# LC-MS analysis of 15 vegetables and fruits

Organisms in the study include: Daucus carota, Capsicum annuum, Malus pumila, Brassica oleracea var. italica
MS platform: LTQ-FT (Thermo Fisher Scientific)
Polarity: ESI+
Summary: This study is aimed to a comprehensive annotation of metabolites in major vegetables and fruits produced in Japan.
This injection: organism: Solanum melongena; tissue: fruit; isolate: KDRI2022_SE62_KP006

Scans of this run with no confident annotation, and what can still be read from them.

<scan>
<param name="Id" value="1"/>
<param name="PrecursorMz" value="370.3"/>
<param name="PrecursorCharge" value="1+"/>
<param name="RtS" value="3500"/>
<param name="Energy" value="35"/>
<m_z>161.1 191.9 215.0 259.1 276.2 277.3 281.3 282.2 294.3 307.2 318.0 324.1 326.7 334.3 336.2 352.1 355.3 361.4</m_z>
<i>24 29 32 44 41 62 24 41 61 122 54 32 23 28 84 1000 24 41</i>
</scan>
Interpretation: Ion formula probably C20H36NO5+. This spectrum alone may not be enough to confirm it.

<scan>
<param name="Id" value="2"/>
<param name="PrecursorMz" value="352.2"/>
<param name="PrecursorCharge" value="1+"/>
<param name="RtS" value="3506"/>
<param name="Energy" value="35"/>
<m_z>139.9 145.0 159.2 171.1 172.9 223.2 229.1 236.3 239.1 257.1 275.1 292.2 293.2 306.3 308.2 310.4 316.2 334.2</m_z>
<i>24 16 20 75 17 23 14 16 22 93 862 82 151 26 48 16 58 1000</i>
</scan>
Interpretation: Ion formula probably C20H34NO4+. This spectrum alone may not be enough to confirm it.

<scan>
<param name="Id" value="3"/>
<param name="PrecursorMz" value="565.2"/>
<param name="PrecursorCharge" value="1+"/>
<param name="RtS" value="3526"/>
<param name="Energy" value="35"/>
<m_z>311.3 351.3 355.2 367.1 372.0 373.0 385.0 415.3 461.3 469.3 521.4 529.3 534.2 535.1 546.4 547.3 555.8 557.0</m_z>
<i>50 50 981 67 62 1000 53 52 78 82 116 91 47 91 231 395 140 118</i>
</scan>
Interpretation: Ion formula probably C28H37O12+. This spectrum alone may not be enough to confirm it.

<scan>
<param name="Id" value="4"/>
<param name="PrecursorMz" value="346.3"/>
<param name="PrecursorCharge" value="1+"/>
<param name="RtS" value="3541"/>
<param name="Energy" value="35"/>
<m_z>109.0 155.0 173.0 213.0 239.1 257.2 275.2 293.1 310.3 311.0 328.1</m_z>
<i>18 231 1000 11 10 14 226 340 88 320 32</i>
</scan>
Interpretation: Ion formula probably C18H36NO5+. This spectrum alone may not be enough to confirm it.

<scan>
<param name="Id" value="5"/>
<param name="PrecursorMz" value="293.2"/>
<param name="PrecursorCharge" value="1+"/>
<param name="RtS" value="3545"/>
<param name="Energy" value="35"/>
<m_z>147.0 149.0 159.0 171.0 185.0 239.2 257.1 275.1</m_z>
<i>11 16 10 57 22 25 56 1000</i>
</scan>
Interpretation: Ion formula probably C18H29O3+. This spectrum alone may not be enough to confirm it.

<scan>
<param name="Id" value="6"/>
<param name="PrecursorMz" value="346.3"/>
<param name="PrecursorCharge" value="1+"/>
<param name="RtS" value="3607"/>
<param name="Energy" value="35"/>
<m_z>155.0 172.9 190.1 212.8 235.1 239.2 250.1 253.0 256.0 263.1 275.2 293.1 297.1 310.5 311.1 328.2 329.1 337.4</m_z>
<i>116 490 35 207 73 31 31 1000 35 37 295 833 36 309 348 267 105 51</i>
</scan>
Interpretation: Ion formula probably C18H36NO5+. This spectrum alone may not be enough to confirm it.

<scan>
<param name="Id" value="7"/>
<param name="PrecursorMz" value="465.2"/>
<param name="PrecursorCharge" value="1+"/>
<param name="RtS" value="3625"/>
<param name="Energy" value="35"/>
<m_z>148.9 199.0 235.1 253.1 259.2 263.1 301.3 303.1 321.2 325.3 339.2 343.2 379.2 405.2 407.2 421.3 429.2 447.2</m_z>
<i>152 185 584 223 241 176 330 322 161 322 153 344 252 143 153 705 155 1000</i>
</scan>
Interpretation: Ion formula probably C24H33O9+. This spectrum alone may not be enough to confirm it.

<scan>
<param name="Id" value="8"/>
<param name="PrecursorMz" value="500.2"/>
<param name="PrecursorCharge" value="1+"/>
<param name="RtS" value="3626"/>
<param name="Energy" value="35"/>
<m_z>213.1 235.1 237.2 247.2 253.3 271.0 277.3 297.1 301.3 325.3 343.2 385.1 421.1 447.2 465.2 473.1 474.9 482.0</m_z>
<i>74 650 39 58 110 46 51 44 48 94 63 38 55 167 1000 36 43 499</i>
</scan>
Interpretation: Ion formula probably C24H38NO10+. This spectrum alone may not be enough to confirm it.

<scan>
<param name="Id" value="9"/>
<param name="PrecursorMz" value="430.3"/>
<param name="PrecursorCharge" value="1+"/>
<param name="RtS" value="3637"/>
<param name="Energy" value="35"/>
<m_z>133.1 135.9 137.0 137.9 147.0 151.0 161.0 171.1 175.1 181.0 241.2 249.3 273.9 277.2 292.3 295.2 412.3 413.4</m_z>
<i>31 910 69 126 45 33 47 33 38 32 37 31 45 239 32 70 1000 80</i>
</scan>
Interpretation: Ion formula probably C18H36N7O5+. This spectrum alone may not be enough to confirm it.

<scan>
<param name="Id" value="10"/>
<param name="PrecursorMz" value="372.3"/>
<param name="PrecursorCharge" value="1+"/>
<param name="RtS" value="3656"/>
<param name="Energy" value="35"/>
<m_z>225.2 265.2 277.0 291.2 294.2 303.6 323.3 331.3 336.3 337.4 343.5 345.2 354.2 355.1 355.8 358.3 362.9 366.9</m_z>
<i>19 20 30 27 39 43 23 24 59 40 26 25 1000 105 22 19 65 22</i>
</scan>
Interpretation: Ion formula probably C20H38NO5+. This spectrum alone may not be enough to confirm it.

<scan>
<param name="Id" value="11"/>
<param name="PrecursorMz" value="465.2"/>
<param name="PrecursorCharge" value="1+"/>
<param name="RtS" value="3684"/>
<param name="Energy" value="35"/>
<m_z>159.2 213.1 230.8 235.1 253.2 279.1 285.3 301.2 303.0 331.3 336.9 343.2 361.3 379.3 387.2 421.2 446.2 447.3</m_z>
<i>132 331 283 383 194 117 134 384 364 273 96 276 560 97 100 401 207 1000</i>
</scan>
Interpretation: Ion formula probably C24H33O9+. This spectrum alone may not be enough to confirm it.

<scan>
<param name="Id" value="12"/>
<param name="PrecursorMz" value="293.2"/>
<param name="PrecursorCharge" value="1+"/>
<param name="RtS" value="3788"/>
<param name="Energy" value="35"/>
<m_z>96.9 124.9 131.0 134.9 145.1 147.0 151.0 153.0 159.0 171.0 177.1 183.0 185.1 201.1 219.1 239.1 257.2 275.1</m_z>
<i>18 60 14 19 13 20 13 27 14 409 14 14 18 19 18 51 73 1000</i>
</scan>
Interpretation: Ion formula probably C18H29O3+. This spectrum alone may not be enough to confirm it.

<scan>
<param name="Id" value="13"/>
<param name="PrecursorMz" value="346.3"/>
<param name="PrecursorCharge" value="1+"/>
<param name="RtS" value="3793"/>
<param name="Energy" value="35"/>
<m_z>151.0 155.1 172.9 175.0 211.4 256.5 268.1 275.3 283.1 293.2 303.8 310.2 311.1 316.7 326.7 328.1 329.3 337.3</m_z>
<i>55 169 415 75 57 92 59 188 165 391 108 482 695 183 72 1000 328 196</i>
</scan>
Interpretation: Ion formula probably C18H36NO5+. This spectrum alone may not be enough to confirm it.

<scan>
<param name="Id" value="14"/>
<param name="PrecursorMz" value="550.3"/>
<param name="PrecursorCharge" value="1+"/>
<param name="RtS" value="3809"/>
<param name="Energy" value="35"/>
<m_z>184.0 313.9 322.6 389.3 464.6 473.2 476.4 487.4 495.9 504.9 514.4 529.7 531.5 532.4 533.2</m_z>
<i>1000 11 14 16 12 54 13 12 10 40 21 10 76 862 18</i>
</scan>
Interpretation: Ion formula probably C31H45NNaO6+. This spectrum alone may not be enough to confirm it.

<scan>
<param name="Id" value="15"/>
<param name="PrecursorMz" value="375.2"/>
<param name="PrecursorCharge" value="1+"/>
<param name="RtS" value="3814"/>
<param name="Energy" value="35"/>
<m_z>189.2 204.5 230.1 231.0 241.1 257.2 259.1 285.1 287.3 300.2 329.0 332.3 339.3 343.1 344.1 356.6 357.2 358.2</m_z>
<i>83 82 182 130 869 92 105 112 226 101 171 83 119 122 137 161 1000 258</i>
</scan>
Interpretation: Ion formula probably C18H31O8+. This spectrum alone may not be enough to confirm it.

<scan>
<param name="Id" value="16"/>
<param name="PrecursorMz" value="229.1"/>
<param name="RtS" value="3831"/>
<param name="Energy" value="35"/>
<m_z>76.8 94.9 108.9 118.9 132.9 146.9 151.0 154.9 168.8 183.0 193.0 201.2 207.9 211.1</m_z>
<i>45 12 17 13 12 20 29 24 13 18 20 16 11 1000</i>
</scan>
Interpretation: Ion formula probably C12H21O4+. This spectrum alone may not be enough to confirm it.

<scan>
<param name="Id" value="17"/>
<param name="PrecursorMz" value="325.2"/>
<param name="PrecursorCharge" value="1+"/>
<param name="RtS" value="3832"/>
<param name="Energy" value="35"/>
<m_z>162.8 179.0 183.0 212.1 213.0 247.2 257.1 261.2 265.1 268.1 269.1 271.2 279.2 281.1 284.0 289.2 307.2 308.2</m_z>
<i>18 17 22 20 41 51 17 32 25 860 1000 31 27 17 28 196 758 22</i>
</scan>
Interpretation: Ion formula probably C18H29O5+. This spectrum alone may not be enough to confirm it.

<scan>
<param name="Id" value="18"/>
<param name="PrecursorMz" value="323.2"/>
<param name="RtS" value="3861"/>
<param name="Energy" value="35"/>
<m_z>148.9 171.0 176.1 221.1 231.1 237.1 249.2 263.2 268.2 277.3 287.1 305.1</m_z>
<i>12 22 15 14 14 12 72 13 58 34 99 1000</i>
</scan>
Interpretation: Ion formula probably C18H27O5+. This spectrum alone may not be enough to confirm it.

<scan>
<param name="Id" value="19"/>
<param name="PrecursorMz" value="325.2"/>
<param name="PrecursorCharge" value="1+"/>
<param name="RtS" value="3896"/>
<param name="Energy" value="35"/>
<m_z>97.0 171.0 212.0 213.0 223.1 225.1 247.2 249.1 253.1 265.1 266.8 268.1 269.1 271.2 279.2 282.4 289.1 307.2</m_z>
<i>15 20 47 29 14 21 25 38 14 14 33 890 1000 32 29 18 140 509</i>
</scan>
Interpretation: Ion formula probably C18H29O5+. This spectrum alone may not be enough to confirm it.

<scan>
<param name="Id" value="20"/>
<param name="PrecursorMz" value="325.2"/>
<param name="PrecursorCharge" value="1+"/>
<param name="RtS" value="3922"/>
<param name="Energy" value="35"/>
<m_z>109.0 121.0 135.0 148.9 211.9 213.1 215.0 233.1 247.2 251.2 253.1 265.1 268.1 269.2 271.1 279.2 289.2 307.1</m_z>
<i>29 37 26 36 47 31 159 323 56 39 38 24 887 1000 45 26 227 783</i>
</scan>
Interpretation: Ion formula probably C18H29O5+. This spectrum alone may not be enough to confirm it.

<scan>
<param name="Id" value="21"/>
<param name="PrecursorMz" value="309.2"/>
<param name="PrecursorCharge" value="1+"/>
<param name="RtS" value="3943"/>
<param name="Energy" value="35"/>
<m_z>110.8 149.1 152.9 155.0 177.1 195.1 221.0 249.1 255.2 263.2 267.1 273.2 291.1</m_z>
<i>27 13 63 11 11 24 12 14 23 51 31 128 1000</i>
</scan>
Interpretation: Ion formula probably C18H29O4+. This spectrum alone may not be enough to confirm it.

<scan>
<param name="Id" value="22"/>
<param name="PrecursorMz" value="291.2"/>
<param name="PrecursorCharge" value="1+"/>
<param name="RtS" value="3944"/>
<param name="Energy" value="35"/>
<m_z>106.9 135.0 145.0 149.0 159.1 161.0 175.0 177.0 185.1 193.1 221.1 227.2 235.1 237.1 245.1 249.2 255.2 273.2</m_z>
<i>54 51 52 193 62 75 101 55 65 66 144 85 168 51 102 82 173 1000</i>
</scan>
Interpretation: Ion formula probably C18H27O3+. This spectrum alone may not be enough to confirm it.

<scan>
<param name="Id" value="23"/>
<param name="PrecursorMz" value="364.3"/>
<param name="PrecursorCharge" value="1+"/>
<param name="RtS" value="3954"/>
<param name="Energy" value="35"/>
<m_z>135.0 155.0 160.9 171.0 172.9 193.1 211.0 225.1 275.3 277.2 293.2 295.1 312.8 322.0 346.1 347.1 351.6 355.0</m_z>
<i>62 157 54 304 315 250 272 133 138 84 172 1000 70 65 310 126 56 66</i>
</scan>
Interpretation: Ion formula probably C18H38NO6+. This spectrum alone may not be enough to confirm it.

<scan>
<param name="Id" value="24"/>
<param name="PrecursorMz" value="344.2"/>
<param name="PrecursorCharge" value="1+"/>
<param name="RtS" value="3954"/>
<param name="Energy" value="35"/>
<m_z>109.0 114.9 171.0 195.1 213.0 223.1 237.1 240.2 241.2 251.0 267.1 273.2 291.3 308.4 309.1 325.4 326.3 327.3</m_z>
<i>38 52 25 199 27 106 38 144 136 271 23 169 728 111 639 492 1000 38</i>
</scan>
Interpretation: Ion formula probably C18H34NO5+. This spectrum alone may not be enough to confirm it.

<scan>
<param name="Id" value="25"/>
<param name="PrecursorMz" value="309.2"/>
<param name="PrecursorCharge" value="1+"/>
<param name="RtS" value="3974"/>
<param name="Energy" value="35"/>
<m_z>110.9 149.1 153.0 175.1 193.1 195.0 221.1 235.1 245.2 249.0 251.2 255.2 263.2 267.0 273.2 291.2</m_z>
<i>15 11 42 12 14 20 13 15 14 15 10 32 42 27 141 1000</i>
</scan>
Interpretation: Ion formula probably C18H29O4+. This spectrum alone may not be enough to confirm it.
